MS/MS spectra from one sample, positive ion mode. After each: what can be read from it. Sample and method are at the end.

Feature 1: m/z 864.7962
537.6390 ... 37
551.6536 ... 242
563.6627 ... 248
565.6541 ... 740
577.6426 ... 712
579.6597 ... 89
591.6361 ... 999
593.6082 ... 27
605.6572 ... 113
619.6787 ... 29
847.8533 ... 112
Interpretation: Tentative composition C54H106NO6+. This scan alone may not settle the call. RT = 4294 s

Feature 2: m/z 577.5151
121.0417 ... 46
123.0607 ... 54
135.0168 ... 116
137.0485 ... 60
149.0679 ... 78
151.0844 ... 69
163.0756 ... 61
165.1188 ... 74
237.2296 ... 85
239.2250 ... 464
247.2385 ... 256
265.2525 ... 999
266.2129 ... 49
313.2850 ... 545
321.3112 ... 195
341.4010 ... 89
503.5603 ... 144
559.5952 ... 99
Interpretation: Tentative composition C37H69O4+. RT = 4295 s

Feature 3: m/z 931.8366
95.0852 ... 545 [C7H11+]
97.1008 ... 353 [C7H13+]
109.1012 ... 410 [C8H13+]
121.1010 ... 324 [C9H13+]
265.2509 ... 247
579.5291 ... 422
606.5513 ... 410
607.5580 ... 583
608.5605 ... 302 [C38H74NO4+]
625.5188 ... 357
629.5421 ... 559
630.5466 ... 826 [C40H72NO4+]
631.5602 ... 633 [C36H75N2O6+]
632.5603 ... 417 [C40H74NO4+]
647.5013 ... 999
649.5210 ... 243
658.5756 ... 306 [C42H76NO4+]
675.5319 ... 415
Interpretation: Tentative composition C58H111N2O6+. This ion alone may not settle the call. RT = 4298 s

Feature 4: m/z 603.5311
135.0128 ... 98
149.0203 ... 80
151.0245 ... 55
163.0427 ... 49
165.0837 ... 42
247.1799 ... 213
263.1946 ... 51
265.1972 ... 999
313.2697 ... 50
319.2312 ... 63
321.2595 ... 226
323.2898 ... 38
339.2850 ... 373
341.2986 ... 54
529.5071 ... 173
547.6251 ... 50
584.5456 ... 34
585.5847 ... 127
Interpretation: Tentative composition C39H71O4+. RT = 4300 s

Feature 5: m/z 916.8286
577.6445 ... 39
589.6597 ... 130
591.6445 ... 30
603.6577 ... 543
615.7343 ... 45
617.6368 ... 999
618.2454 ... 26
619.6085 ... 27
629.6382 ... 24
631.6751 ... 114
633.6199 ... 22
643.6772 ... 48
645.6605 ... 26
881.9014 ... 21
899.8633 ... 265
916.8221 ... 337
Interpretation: Tentative composition C58H110NO6+. This scan alone may not settle the call. RT = 4303 s

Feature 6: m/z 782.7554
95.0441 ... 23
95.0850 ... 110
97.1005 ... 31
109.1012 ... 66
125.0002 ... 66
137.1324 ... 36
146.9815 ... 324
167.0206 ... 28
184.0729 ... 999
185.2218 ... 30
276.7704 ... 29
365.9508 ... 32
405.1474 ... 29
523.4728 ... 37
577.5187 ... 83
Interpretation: Small ions: 109.1012 C8H13+, 95.0850 C7H11+. RT = 4305 s

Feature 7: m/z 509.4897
95.0851 ... 265 [C7H11+]
97.1008 ... 146 [C7H13+]
99.1165 ... 104 [C7H15+]
109.1009 ... 228 [C8H13+]
111.1163 ... 113 [C8H15+]
113.1320 ... 68 [C8H17+]
123.1166 ... 149 [C9H15+]
127.1479 ... 44 [C9H19+]
137.1322 ... 97 [C10H17+]
193.1955 ... 37 [C14H25+]
211.2054 ... 327 [C14H27O+]
229.2158 ... 91 [C14H29O2+]
269.2469 ... 152 [C17H33O2+]
273.9754 ... 60
315.0023 ... 36
348.8734 ... 58
450.9781 ... 290
509.4919 ... 999 [precursor]
Interpretation: Tentative composition C33H65O3+. This scan alone may not settle the call. RT = 4305 s

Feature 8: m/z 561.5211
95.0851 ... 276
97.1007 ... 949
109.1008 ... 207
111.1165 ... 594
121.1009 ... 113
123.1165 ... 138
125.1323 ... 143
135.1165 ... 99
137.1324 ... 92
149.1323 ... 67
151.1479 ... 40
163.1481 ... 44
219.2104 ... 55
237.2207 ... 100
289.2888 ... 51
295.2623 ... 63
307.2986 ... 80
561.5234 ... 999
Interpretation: Candidate ion formulas, none certain: C37H69O3+ (score 0.90, explains 100%). If C37H69O3+: fragments: 307.2986 C21H39O+, 295.2623 C19H35O2+, 289.2888 C21H37+, 237.2207 C16H29O+, 219.2104 C16H27+, 163.1481 C12H19+, 151.1479 C11H19+, 149.1323 C11H17+, 137.1324 C10H17+, 135.1165 C10H15+, 125.1323 C9H17+, 123.1165 C9H15+, 121.1009 C9H13+, 111.1165 C8H15+, 109.1008 C8H13+, 97.1007 C7H13+, 95.0851 C7H11+. RT = 4308 s

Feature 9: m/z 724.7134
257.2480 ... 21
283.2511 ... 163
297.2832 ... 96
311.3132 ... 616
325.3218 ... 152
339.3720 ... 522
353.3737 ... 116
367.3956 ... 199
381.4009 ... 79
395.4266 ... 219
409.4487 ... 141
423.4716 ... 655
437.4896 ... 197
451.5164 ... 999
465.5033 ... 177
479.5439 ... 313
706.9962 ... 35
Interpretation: Tentative composition C46H94NO4+. This scan alone may not settle the call. Much of the strong signal is not assigned to this ion. RT = 4311 s

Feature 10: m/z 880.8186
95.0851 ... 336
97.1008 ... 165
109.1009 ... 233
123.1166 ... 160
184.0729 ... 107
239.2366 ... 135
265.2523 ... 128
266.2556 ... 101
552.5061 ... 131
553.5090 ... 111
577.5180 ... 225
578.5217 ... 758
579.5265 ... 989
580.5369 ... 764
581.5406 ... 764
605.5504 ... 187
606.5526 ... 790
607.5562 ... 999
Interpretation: Tentative composition C55H108NO6+. What was isolated is the M+2 isotope of that ion. RT = 4312 s

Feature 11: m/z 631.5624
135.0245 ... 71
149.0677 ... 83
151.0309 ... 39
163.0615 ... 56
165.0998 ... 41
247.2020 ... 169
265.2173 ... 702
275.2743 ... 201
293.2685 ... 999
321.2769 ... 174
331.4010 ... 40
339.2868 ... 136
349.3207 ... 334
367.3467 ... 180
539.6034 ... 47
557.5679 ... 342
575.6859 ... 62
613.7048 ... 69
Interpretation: Tentative composition C41H75O4+. This scan alone may not settle the call. RT = 4320 s

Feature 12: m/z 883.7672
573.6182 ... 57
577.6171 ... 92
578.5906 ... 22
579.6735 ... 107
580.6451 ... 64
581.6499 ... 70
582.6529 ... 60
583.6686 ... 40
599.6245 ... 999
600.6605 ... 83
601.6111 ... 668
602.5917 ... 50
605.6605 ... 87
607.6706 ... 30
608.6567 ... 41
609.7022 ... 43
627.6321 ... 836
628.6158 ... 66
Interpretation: The ion is C55H104NaO6+. This scan alone may not settle the call. RT = 4323 s

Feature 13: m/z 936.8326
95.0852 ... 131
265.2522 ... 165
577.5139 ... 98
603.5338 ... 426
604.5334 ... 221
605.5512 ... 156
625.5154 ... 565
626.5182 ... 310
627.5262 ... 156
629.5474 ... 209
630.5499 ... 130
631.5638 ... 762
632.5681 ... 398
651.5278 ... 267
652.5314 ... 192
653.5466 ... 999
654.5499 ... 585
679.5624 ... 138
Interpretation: Tentative composition C61H110NO5+. RT = 4327 s

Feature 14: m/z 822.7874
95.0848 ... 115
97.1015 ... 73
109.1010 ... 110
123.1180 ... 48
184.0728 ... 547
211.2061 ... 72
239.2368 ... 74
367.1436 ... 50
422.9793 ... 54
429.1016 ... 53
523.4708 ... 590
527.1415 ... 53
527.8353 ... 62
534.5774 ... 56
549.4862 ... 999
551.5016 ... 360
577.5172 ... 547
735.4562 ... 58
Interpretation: Small ions: 109.1010 C8H13+, 97.1015 C7H13+, 95.0848 C7H11+. RT = 4328 s

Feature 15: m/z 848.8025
95.0850 ... 196 [C7H11+]
97.1010 ... 84 [C7H13+]
109.1006 ... 106 [C8H13+]
121.1005 ... 90 [C9H13+]
123.1160 ... 72 [C9H15+]
135.1165 ... 82 [C10H15+]
184.0727 ... 167 [C9H12O4+•]
237.2199 ... 67
239.2363 ... 68 [C16H31O+]
265.2523 ... 140 [C18H33O+]
398.9933 ... 223
549.4865 ... 999 [C35H65O4+]
551.4990 ... 109
575.5023 ... 627
577.5180 ... 539 [C37H69O4+]
603.5339 ... 226
672.9444 ... 117
848.8119 ... 49 [precursor]
Interpretation: Tentative composition C54H106NO5+. RT = 4328 s

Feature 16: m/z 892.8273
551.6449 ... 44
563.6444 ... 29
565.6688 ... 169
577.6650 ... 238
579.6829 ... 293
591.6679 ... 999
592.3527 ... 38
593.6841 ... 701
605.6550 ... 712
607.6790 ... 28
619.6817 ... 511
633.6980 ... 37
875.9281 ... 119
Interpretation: Tentative composition C56H110NO6+. RT = 4332 s

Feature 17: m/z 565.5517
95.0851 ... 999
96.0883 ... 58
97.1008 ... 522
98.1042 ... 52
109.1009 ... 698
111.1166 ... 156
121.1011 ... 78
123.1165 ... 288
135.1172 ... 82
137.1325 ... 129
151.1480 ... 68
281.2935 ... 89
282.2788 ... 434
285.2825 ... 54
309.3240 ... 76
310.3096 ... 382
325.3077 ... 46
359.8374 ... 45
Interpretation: Candidate ion formulas, none certain: C37H73O3+ (score 0.68, explains 58%). If right, neutral C37H72O3, [M+H]+. If C37H73O3+: main product ions: 151.1480 C11H19+, 137.1325 C10H17+, 135.1172 C10H15+, 123.1165 C9H15+, 121.1011 C9H13+, 111.1166 C8H15+, 109.1009 C8H13+, 97.1008 C7H13+, 95.0851 C7H11+. RT = 4333 s

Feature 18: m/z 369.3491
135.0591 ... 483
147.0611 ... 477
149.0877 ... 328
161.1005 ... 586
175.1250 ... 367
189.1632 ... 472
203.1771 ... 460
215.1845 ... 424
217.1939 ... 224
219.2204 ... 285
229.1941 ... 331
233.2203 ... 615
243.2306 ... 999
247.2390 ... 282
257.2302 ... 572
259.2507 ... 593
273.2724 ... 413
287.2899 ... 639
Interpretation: Tentative composition C27H45+. This scan alone may not settle the call. Much of the strong signal is not assigned to this ion. RT = 4336 s

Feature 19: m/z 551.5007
95.0851 ... 326 [C7H11+]
97.1008 ... 109 [C7H13+]
109.1009 ... 250 [C8H13+]
111.1165 ... 48 [C8H15+]
123.1166 ... 153 [C9H15+]
125.1324 ... 28 [C9H17+]
137.1323 ... 80 [C10H17+]
151.1480 ... 31 [C11H19+]
165.1638 ... 22 [C12H21+]
179.1790 ... 12
211.2064 ... 15
221.2258 ... 39 [C16H29+]
239.2366 ... 236 [C16H31O+]
313.2732 ... 8
383.1401 ... 12
439.2030 ... 52
495.2652 ... 97
551.5015 ... 999 [precursor]
Interpretation: The ion is C35H67O4+. Likely class: Glycerolipids. RT = 4336 s

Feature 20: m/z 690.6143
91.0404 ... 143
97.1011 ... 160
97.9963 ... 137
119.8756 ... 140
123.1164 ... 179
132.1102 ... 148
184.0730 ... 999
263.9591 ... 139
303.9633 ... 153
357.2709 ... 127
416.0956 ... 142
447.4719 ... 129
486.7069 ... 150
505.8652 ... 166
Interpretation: Small ions: 123.1164 C9H15+, 97.1011 C7H13+. RT = 4337 s

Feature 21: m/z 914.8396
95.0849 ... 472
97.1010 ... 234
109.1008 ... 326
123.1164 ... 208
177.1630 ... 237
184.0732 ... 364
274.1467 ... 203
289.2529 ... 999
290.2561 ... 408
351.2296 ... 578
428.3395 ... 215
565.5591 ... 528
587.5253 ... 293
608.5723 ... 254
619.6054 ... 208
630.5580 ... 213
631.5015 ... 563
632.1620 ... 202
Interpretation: Small ions: 123.1164 C9H15+, 109.1008 C8H13+, 97.1010 C7H13+, 95.0849 C7H11+. RT = 4338 s

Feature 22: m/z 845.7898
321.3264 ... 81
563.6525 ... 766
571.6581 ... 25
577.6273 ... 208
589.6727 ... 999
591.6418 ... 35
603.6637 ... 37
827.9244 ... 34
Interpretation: Tentative composition C55H105O5+. This scan alone may not settle the call. RT = 4348 s

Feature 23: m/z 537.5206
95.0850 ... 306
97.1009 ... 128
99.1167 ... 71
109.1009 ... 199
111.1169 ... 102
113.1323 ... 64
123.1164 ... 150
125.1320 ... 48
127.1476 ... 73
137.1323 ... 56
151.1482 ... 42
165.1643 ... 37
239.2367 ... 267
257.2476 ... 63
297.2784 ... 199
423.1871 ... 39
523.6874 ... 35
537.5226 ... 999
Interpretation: Candidate ion formulas, none certain: C35H69O3+ (score 0.80, explains 81%). If right, neutral C35H68O3, [M+H]+. If C35H69O3+: peaks explained: 297.2784 C19H37O2+, 257.2476 C16H33O2+, 239.2367 C16H31O+, 165.1643 C12H21+, 151.1482 C11H19+, 137.1323 C10H17+, 127.1476 C9H19+, 125.1320 C9H17+, 123.1164 C9H15+, 113.1323 C8H17+, 111.1169 C8H15+, 109.1009 C8H13+, 99.1167 C7H15+, 97.1009 C7H13+, 95.0850 C7H11+. RT = 4349 s

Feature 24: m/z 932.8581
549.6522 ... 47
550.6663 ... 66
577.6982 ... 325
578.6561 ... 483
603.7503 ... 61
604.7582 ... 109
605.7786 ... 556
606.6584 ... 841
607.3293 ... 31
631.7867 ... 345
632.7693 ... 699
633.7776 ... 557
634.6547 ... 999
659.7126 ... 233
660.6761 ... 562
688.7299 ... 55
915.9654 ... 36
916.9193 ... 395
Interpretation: Tentative composition C59H114NO6+. RT = 4350 s

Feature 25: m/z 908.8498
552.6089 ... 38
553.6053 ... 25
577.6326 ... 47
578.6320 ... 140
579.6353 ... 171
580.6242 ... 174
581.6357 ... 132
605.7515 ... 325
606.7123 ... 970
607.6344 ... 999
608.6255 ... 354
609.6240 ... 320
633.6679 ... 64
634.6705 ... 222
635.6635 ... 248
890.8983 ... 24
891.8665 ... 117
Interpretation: Tentative composition C57H112NO6+. What was isolated is the M+2 isotope of that ion. RT = 4353 s

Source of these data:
Organism or sample type: Homo sapiens
Acquired on: LTQ Orbitrap Velos
Study design: Human Calu-3 2B4 lung cells were mock-treated or infected with MERS-CoV variants (icMERS, RFP-reporter, and deletion mutants delta16, delta35, delta4b) and sampled over a time course. Lipid extracts were analysed to study the host lipidome response to infection.
Preparation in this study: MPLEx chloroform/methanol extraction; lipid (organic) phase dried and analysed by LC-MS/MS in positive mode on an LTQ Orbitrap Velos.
Material: Calu-3 2B4 cells
Treatment: MERS-CoV expressing RFP infection
Time: 7 hours
Method: lipidomics, positive mode
Title: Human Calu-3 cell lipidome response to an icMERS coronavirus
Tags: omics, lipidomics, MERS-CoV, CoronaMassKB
